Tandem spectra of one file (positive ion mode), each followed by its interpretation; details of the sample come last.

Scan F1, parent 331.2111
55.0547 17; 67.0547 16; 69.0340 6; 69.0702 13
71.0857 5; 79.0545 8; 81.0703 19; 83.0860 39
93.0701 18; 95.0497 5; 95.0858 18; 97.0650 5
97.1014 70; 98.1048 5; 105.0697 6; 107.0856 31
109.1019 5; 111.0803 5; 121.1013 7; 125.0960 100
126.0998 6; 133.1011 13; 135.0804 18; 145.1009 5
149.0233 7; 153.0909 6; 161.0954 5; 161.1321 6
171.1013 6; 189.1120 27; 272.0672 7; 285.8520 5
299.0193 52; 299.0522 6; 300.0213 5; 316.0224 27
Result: By mass alone: 107.0856 C8H11+, 105.0697 C8H9+, 97.1014 C7H13+, 95.0858 C7H11+, 95.0497 C6H7O+, 93.0701 C7H9+, 83.0860 C6H11+, 81.0703 C6H9+, 79.0545 C6H7+, 71.0857 C5H11+, 69.0702 C5H9+, 69.0340 C4H5O+, 67.0547 C5H7+, 55.0547 C4H7+. Formula: undetermined. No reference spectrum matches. Observed at 4.2 min.

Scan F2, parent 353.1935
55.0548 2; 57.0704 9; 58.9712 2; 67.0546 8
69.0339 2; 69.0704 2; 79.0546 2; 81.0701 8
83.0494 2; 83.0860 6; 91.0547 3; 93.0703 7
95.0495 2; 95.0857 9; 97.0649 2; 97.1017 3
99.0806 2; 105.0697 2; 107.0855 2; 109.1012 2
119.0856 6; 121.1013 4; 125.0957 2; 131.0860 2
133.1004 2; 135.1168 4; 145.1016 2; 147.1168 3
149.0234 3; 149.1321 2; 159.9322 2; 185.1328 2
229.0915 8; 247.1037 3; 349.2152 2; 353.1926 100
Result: By mass alone: 149.1321 C11H17+, 131.0860 C10H11+, 119.0856 C9H11+, 109.1012 C8H13+, 107.0855 C8H11+, 105.0697 C8H9+, 97.1017 C7H13+, 95.0857 C7H11+, 95.0495 C6H7O+, 93.0703 C7H9+, 91.0547 C7H7+, 83.0860 C6H11+, 83.0494 C5H7O+, 81.0701 C6H9+, 79.0546 C6H7+, 69.0704 C5H9+, 69.0339 C4H5O+, 67.0546 C5H7+, 57.0704 C4H9+, 55.0548 C4H7+. Possible markers: 91.0547 (benzyl or tropylium). Formula: undetermined. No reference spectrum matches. Observed at 4.2 min.

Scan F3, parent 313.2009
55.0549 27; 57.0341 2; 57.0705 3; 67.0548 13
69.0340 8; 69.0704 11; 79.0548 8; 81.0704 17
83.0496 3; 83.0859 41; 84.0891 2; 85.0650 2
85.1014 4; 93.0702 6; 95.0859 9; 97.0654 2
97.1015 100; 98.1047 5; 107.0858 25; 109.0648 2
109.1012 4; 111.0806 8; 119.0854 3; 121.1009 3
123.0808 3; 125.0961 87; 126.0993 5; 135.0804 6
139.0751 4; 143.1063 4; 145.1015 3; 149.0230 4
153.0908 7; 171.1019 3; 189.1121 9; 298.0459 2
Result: By mass alone: 107.0858 C8H11+, 97.1015 C7H13+, 95.0859 C7H11+, 93.0702 C7H9+, 83.0859 C6H11+, 81.0704 C6H9+, 79.0548 C6H7+, 69.0704 C5H9+, 69.0340 C4H5O+, 67.0548 C5H7+, 55.0549 C4H7+. Formula: undetermined. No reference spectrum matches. Observed at 4.2 min.

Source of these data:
Sample origin: Euphorbiaceae
Acquired on: Q-Exactive Plus
Preparation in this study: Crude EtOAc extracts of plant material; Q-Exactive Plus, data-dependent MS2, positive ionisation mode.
Method: Q-Exactive Plus, ddMS2, positive mode
Extract: ethyl acetate
Material: plant crude extract
Setting: New Caledonia
Study: New Caledonian Euphorbiaceae part1
